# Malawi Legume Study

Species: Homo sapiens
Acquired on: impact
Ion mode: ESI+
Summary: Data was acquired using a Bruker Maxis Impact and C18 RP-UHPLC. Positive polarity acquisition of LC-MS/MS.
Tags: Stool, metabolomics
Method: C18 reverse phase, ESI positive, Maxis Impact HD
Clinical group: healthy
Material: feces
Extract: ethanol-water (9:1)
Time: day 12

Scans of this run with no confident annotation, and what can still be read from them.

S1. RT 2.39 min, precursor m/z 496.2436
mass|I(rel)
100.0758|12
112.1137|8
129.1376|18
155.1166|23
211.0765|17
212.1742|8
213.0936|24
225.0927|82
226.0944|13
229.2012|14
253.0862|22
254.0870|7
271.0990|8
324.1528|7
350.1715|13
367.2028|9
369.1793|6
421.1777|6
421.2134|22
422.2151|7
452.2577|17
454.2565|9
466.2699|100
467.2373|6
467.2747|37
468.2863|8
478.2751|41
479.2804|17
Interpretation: Losses from the precursor: C2H5NO2 to 421.2134. Fragments with one fitting formula: 129.1376 C7H17N2+.

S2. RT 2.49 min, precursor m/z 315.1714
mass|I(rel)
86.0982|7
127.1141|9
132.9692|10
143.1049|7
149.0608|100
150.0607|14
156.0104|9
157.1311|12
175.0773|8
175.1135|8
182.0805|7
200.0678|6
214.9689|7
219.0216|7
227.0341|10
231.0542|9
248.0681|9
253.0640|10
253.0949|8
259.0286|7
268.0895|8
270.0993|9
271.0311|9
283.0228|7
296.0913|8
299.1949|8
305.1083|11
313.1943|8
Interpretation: Ion formula probably C18H23N2O3+.

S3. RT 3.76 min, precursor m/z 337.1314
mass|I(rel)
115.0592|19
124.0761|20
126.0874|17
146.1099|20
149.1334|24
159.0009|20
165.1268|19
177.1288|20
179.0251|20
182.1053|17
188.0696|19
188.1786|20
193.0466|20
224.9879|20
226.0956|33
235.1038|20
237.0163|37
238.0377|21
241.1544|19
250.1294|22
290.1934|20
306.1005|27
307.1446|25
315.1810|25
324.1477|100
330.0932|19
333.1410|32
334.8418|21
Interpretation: Fragments with one fitting formula: 149.1334 C11H17+.
